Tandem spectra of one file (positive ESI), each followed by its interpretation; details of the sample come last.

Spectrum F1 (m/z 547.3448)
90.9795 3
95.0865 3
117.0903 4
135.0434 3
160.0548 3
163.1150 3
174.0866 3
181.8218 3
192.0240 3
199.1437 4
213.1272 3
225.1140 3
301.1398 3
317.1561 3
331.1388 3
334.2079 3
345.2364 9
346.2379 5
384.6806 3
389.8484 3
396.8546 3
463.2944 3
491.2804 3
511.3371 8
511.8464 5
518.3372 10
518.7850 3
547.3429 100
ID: Losses from the precursor: C4H8 to 491.2804. By mass alone: 174.0866 C6H12N3O3+. tR 7.2 min.

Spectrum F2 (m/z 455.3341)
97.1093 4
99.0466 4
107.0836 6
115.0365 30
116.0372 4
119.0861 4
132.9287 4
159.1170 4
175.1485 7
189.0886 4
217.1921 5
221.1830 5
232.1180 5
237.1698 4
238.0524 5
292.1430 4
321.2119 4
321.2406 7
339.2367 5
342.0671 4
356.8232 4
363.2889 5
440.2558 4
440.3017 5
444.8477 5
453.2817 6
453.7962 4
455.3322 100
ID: Tentative composition C24H48NaO6+. tR 7.3 min.

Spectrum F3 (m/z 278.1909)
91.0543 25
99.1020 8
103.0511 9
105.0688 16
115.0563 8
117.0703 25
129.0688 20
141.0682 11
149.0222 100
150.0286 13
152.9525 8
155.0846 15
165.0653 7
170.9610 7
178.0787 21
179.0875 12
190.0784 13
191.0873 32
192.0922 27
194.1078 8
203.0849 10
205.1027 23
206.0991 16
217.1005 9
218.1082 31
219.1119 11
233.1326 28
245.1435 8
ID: Composition C20H24N+; not identified further. tR 7.3 min.

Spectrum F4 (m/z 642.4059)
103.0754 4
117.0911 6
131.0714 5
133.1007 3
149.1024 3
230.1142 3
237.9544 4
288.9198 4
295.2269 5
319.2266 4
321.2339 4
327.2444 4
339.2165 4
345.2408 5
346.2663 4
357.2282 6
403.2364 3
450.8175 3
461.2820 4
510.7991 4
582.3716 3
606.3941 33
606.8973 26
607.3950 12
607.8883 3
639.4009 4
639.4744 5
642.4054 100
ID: By mass alone: 133.1007 C10H13+, 117.0911 C6H13O2+, 103.0754 C5H11O2+. tR 7.3 min.

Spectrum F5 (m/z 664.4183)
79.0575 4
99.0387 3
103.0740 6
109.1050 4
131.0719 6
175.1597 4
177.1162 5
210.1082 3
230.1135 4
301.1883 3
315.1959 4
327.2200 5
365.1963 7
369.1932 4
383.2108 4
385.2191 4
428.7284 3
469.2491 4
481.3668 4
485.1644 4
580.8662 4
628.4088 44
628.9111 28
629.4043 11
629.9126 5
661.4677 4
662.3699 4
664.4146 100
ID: No confident match or formula. tR 7.3 min.

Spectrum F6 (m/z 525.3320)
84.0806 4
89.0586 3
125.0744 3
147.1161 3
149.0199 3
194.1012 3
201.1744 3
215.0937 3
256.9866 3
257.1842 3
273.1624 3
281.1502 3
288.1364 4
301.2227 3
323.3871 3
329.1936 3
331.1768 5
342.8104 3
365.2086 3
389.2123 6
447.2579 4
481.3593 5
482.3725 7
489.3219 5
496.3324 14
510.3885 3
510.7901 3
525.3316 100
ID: By mass alone: 147.1161 C11H15+, 84.0806 C5H10N+. tR 7.4 min.

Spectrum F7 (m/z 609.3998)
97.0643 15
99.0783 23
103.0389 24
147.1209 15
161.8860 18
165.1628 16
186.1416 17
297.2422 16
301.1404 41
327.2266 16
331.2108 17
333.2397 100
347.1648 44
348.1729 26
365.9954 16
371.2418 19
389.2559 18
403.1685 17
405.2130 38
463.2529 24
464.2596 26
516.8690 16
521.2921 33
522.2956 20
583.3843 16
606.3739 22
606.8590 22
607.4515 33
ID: By mass alone: 165.1628 C12H21+, 103.0389 C4H7O3+. tR 7.5 min.

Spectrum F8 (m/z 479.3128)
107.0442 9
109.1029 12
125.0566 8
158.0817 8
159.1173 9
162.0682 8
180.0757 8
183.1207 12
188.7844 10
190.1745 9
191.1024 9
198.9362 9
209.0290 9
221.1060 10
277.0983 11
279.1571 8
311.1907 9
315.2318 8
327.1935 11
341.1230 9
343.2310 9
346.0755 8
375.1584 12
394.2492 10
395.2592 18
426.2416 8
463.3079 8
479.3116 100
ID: Tentative composition C29H44NaO4+. tR 7.6 min.

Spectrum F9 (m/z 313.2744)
79.0544 21 C6H7+
81.0697 44 C6H9+
91.0545 43 C7H7+
93.0698 57 C7H9+
95.0853 100 C7H11+
97.0643 34 C6H9O+
97.1015 27 C7H13+
105.0694 58 C8H9+
107.0853 78 C8H11+
109.1005 96 C8H13+
111.0796 28 C7H11O+
111.1193 19
119.0858 51 C9H11+
121.1022 75
123.0797 16 C8H11O+
123.1153 36
125.0945 17
133.1009 54 C10H13+
135.1164 66 C10H15+
147.1161 66 C11H15+
148.1203 16
149.1331 32 C11H17+
161.1315 32 C12H17+
162.1339 16
163.1497 25
175.1496 29
189.1649 27
263.2346 22
ID: C19H37O3+; most likely C19H36O3 as [M+H]+. No structure assigned. tR 7.7 min.

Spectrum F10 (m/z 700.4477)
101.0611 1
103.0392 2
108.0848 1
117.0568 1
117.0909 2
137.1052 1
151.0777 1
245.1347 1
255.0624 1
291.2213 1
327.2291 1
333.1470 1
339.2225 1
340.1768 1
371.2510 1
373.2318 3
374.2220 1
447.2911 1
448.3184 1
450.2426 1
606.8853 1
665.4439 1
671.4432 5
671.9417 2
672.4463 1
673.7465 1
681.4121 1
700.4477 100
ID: By mass alone: 103.0392 C4H7O3+. tR 7.9 min.

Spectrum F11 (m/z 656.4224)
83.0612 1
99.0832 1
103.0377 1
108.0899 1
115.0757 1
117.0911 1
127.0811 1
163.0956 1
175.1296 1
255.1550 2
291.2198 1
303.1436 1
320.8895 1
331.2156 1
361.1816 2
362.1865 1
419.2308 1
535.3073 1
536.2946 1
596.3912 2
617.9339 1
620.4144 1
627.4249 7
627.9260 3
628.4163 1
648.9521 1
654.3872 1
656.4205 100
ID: By mass alone: 117.0911 C6H13O2+, 115.0757 C6H11O2+. tR 7.9 min.

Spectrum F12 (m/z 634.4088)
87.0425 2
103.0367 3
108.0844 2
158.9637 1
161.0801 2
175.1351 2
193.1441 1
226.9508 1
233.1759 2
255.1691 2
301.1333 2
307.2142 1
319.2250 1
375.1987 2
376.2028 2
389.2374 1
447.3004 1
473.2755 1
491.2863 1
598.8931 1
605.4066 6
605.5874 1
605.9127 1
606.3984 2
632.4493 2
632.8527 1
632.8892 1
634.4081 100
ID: Unassigned. tR 7.9 min.

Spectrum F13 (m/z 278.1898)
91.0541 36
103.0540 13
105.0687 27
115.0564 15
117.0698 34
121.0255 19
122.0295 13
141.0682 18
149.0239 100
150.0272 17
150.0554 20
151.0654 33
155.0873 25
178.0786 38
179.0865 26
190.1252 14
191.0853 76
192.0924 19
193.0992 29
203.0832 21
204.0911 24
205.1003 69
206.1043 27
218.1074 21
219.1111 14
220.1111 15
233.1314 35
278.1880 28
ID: Composition C20H24N+; not identified further. A better scan would help confirm this. Much of the strong signal is not assigned to this ion. tR 7.9 min.

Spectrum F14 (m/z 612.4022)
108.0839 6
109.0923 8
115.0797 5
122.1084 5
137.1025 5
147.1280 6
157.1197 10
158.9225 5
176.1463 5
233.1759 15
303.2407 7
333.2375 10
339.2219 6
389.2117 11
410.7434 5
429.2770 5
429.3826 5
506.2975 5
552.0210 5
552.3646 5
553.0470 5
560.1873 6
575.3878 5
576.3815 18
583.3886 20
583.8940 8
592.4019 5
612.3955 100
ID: Losses from the precursor: 2 H2O to 576.3815. tR 8.0 min.

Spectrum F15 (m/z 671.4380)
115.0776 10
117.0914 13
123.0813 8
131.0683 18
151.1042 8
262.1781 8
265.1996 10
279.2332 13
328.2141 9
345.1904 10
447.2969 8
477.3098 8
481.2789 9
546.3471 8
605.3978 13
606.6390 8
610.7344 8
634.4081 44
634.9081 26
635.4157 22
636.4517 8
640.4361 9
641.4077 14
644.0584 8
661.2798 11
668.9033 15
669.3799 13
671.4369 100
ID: Losses from the precursor: 2 H2O to 635.4157. By mass alone: 117.0914 C6H13O2+. tR 8.0 min.

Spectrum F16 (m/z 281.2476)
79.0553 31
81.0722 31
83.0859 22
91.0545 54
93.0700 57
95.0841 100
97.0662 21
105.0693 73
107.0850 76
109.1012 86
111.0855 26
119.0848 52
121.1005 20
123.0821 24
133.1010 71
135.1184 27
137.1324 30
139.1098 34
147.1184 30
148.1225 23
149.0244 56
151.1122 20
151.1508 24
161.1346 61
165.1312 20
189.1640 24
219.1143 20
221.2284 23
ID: Composition C18H33O2+; not identified further. A better scan would help confirm this. tR 8.1 min.

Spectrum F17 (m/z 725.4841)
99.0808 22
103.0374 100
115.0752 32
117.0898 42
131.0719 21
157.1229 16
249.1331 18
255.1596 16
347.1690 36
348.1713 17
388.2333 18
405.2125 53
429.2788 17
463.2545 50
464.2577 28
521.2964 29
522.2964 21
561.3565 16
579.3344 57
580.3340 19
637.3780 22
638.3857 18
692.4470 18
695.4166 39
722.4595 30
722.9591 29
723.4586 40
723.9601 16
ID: By mass alone: 157.1229 C9H17O2+, 99.0808 C6H11O+. tR 8.3 min.

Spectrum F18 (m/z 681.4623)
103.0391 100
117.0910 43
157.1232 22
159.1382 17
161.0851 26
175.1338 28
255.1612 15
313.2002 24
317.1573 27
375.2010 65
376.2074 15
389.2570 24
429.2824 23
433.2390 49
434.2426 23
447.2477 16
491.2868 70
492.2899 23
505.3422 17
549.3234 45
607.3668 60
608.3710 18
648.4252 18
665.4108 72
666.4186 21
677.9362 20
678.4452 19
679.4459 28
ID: By mass alone: 159.1382 C9H19O2+, 117.0910 C6H13O2+, 103.0391 C4H7O3+. tR 8.4 min.

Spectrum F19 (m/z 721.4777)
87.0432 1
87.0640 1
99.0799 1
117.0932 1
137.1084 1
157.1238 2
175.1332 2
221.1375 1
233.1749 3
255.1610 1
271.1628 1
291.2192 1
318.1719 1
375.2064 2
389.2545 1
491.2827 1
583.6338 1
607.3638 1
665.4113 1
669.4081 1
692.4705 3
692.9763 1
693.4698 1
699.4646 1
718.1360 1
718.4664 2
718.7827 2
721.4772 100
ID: Losses from the precursor: C4H8 to 665.4113. By mass alone: 87.0432 C4H7O2+. tR 8.5 min.

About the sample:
Source: Mus musculus
MS platform: maXis
Sample: treatment: 6SL in drinking water; time: day after treatment: d17; method: C18 reverse phase, positive ESI LC-MS/MS; treatment stage: Post-treatment; material: feces
Accession: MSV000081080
